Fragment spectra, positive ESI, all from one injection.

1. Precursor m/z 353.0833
177.052 <999> "C6H13N2S2+"
232.064 <517> "C9H14NO4S+"
178.050 <422> "C9H8NO3+"
130.065 <343> "C9H8N+"
57.070 <214> "C4H9+"
353.083 <168> "C12H21N2O6S2+ (precursor)"
120.011 <168> "C3H6NO2S+"
74.006 <159> "C2H4NS+"
85.028 <133> "C4H5O2+"
204.069 <107> "C8H14NO3S+"
141.091 <103> "C8H13O2+"
241.031 <100> "C6H13N2O4S2+"
122.027 <83> "C3H8NO2S+"
162.112 <74> "C7H16NO3+"
Assignment: C12H21N2O6S2+; most likely C12H20N2O6S2 as [M+H]+. No structure assigned. Class: Carboxylic acids and derivatives. A better scan would help confirm this. Estimated probability 0.83. It comes off at 2.3 min.

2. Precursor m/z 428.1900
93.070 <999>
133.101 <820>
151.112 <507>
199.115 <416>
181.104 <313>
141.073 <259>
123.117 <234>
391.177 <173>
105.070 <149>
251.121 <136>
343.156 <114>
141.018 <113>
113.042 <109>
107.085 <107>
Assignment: Tentative formulas, best first: C24H30NO4S+ 0.12. Small ions: 151.112 C10H15O+, 133.101 C10H13+, 123.117 C9H15+, 107.085 C8H11+, 105.070 C8H9+, 93.070 C7H9+. It comes off at 2.3 min.

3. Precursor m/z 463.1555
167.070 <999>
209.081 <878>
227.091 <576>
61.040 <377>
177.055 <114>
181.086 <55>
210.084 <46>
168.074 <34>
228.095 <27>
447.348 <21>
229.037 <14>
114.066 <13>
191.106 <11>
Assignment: Tentative formulas, best first: C18H27N2O12+ 0.73. Top candidate: [M+H]+ of C18H26N2O12. Under C18H27N2O12+: fragments: 227.091 C11H15O5+, 209.081 C11H13O4+, 181.086 C10H13O3+, 177.055 C10H9O3+, 167.070 C9H11O3+. It comes off at 2.3 min.

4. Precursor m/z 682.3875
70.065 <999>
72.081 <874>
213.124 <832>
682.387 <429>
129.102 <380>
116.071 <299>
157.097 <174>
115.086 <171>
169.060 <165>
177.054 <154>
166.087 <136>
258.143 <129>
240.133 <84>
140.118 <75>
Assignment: Small ions: 169.060 C7H9N2O3+, 166.087 C9H12NO2+, 157.097 C7H13N2O2+, 140.118 C7H14N3+, 129.102 C6H13N2O+, 116.071 C5H10NO2+, 115.086 C5H11N2O+, 72.081 C4H10N+, 70.065 C4H8N+. Possible markers: 70.065 (proline immonium). It comes off at 2.4 min.

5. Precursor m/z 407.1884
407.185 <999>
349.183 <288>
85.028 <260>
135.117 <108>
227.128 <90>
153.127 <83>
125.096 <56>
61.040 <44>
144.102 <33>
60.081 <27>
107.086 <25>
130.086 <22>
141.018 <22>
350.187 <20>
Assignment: Small ions: 153.127 C10H17O+, 144.102 C7H14NO2+, 135.117 C10H15+, 130.086 C6H12NO2+, 125.096 C8H13O+, 107.086 C8H11+, 85.028 C4H5O2+, 60.081 C3H10N+. Possible markers: 85.028 (the acylcarnitine marker). It comes off at 2.4 min.

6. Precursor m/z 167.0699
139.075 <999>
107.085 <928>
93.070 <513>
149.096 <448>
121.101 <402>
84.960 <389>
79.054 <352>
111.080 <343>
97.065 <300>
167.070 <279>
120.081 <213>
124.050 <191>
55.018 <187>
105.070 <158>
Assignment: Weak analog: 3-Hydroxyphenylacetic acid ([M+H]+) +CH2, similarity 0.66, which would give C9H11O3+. Tentative formulas, best first: C9H11O3+ 0.77. Under C9H11O3+: main product ions: 139.075 C8H11O2+, 111.080 C7H11O+, 105.070 C8H9+, 97.065 C6H9O+, 93.070 C7H9+, 79.054 C6H7+, 55.018 C3H3O+. Mass differences fit CO to 139.075, C2H2O3 to 93.070. It comes off at 2.4 min.

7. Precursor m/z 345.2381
186.149 <999> "C10H20NO2+"
169.086 <434> "C9H13O3+"
86.096 <280> "C5H12N+"
345.239 <280> "C17H33N2O5+ (precursor)"
168.138 <242> "C10H18NO+"
101.060 <98> "C5H9O2+"
196.133 <89> "C11H18NO2+"
85.028 <71> "C4H5O2+"
112.076 <66> "C6H10NO+"
187.152 <46>
55.055 <31>
170.089 <30>
114.066 <23>
100.076 <23>
Assignment: C17H33N2O5+; most likely C17H32N2O5 as [M+H]+. No structure assigned. Class: Carboxylic acids and derivatives. Estimated probability 0.76. It comes off at 2.6 min.

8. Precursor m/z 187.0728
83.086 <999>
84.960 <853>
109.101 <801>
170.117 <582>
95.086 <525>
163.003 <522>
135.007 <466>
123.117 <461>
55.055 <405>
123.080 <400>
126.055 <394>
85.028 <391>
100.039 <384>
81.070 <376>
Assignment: Best ion formula, uncertain: C10H12NaO2+. Another ion of the same compound would help confirm this. Much of the strong signal is not assigned to this ion. It comes off at 2.6 min.

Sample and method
Organism: Homo sapiens
MS platform: Q Exactive
Preparation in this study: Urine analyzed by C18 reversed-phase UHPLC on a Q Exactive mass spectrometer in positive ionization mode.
Method: C18 RP-UHPLC positive mode, Q Exactive
Material: urine
Clinical group: type 1 diabetes
Title: SEED Grants - - Urine
Accession: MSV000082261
